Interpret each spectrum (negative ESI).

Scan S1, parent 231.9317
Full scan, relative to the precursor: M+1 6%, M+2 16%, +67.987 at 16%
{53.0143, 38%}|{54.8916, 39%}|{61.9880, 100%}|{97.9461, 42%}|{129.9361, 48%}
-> Reads as inorganic or metal-containing ion. A better scan would help confirm this. Retention 12.5 min. Collision energy 35.

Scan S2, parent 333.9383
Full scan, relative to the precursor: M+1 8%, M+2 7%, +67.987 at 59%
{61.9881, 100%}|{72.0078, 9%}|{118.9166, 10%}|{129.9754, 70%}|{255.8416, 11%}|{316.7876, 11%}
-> Reads as salt cluster ion (C4NO7F6Na2-). A better scan would help confirm this. Retention 12.5 min. Collision energy 35.

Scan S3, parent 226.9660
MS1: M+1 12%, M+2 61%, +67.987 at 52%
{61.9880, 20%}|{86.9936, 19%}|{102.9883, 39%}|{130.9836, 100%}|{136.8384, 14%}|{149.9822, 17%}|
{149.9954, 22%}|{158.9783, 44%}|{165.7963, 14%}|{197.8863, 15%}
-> Reads as inorganic or metal-containing ion. A better scan would help confirm this. Retention 12.5 min. Collision energy 35.

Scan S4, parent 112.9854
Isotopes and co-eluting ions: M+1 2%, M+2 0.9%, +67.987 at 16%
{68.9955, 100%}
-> [M-H]- of C2HF3O2; best candidate, uncertain: Trifluoroacetic acid, O=C(O)C(F)(F)F. Class: Carboxylic acids and derivatives. Retention 12.6 min. Collision energy 35.
Peak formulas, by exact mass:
- 68.9955 CF3- loss of CO2
Possible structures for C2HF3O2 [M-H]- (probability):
- Trifluoroacetic acid, O=C(O)C(F)(F)F (60%)
- other (40%)

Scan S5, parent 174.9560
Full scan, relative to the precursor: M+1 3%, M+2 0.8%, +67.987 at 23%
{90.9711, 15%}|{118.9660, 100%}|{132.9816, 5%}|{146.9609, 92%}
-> Reads as calcium adduct ion (CaC3H3O6-). Retention 12.6 min. Collision energy 35.

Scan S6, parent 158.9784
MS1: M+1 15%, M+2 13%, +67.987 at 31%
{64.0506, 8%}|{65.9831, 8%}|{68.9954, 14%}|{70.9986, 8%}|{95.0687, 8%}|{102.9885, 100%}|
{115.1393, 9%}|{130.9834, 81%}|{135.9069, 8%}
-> Reads as magnesium adduct ion (MgC3H3O6-). A better scan would help confirm this. Retention 12.6 min. Collision energy 35.

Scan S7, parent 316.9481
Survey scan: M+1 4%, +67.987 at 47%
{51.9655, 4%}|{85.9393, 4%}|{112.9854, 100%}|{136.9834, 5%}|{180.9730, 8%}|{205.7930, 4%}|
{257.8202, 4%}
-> Reads as inorganic or metal-containing ion. Retention 12.6 min. Collision energy 35.

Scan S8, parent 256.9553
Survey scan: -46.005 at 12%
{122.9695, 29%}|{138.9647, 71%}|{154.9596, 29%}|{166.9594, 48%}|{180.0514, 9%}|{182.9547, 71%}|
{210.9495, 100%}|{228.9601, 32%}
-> Reads as inorganic or metal-containing ion. Retention 12.6 min. Collision energy 35.

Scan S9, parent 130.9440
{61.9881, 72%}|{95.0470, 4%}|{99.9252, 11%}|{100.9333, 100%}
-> Reads as inorganic or metal-containing ion. Retention 12.6 min. Collision energy 35.

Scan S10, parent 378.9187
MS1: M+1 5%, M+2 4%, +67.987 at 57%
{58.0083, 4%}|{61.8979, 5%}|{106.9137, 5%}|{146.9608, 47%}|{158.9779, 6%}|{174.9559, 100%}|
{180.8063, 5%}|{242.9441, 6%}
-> Reads as inorganic or metal-containing ion. A better scan would help confirm this. Retention 12.6 min. Collision energy 35.

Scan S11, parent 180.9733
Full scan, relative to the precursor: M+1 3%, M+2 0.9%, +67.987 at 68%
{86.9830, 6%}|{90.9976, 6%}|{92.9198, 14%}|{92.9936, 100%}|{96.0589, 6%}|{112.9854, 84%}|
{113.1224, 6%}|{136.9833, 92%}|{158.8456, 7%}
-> Reads as inorganic or metal-containing ion. Retention 12.6 min. Collision energy 35.

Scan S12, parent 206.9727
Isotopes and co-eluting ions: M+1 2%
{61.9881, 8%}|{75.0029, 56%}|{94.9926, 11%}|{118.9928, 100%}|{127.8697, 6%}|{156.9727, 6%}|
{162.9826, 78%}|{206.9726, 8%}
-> Reads as inorganic or metal-containing ion. A better scan would help confirm this. Retention 12.6 min. Collision energy 35.

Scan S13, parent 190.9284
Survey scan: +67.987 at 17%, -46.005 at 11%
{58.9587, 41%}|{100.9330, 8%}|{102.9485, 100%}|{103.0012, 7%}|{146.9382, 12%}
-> Reads as inorganic or metal-containing ion. Retention 12.6 min. Collision energy 35.

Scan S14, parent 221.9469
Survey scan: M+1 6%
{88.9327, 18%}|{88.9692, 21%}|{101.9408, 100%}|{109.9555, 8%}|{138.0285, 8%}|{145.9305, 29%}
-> Reads as inorganic or metal-containing ion. Retention 12.6 min. Collision energy 35.

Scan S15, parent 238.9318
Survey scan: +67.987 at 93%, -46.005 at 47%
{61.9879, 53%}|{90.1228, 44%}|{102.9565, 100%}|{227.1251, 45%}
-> Reads as inorganic or metal-containing ion. A better scan would help confirm this. Retention 12.6 min. Collision energy 35.

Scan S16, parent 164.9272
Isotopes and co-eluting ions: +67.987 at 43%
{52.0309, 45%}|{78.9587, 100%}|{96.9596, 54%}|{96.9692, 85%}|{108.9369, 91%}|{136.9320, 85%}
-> Reads as inorganic or metal-containing ion. Retention 12.6 min. Collision energy 35.

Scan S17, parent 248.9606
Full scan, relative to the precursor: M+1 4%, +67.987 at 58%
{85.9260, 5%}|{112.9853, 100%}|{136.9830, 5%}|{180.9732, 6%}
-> Reads as inorganic or metal-containing ion. A better scan would help confirm this. Retention 12.6 min. Collision energy 35.

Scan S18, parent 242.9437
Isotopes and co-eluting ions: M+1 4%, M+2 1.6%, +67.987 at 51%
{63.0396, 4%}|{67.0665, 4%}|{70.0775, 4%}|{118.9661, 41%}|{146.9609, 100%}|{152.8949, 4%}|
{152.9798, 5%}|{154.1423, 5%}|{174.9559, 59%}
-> Reads as inorganic or metal-containing ion. A better scan would help confirm this. Retention 12.6 min. Collision energy 35.

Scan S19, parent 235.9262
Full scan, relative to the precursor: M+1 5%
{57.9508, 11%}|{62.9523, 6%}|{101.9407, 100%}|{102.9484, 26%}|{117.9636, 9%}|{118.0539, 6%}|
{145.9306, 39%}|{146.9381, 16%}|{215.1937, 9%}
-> Reads as inorganic or metal-containing ion. Retention 12.6 min. Collision energy 35.

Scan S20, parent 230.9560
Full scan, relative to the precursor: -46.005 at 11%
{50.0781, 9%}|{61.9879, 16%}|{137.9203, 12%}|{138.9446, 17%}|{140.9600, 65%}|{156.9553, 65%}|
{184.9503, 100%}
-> Reads as inorganic or metal-containing ion. A better scan would help confirm this. Retention 12.6 min. Collision energy 35.

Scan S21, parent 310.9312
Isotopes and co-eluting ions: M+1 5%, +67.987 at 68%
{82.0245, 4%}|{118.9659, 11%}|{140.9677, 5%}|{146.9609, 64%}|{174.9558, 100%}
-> Reads as inorganic or metal-containing ion. Retention 12.6 min. Collision energy 35.

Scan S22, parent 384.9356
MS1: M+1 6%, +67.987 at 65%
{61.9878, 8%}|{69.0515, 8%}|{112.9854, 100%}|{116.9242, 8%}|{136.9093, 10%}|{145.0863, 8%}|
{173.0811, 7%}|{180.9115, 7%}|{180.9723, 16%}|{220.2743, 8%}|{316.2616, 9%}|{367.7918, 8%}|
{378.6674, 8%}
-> Reads as salt cluster ion (C6H6O12Na5-). Retention 12.6 min. Collision energy 35.

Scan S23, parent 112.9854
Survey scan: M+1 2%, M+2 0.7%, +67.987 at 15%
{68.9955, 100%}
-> [M-H]- of C2HF3O2; best candidate, uncertain: Trifluoroacetic acid, O=C(O)C(F)(F)F. Retention 12.6 min. Collision energy 35.
Peak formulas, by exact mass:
- 68.9955 CF3- loss of CO2
Possible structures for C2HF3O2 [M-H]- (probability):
- Trifluoroacetic acid, O=C(O)C(F)(F)F (60%)
- other (40%)

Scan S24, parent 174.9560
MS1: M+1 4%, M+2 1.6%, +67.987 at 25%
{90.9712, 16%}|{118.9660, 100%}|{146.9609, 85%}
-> Reads as calcium adduct ion (CaC3H3O6-). Retention 12.6 min. Collision energy 35.

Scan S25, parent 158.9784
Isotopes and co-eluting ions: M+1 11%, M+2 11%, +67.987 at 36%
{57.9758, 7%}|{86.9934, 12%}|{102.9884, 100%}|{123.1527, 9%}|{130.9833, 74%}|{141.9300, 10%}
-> Reads as magnesium adduct ion (MgC3H3O6-). Retention 12.6 min. Collision energy 35.

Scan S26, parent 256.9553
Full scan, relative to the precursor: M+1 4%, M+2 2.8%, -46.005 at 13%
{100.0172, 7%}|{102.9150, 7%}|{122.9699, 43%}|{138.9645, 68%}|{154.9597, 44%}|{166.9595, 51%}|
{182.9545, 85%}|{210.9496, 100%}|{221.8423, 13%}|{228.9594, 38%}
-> Reads as inorganic or metal-containing ion. Retention 12.6 min. Collision energy 35.

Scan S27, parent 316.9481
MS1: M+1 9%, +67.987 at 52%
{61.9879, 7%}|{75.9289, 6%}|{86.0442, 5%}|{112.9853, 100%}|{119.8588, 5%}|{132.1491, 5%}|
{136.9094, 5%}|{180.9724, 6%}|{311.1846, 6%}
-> Reads as inorganic or metal-containing ion. Retention 12.6 min. Collision energy 35.

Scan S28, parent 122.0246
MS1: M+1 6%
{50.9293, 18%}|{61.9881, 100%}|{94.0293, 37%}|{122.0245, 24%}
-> Best ion formula, uncertain: C6H4NO2-. A better scan would help confirm this. Some main peaks are unassigned, so the spectrum may be mixed. Retention 12.7 min. Collision energy 35.

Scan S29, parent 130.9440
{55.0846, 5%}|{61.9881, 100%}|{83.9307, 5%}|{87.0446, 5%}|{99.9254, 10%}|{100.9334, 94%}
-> Reads as inorganic or metal-containing ion. The spectrum may be mixed. Retention 12.7 min. Collision energy 35.

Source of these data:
Source: Vibrio cholerae
Instrument: Thermo Fusion Orbitrap
Method: rp neg
Material: bacterial cells
Strain: N16961 background
Study: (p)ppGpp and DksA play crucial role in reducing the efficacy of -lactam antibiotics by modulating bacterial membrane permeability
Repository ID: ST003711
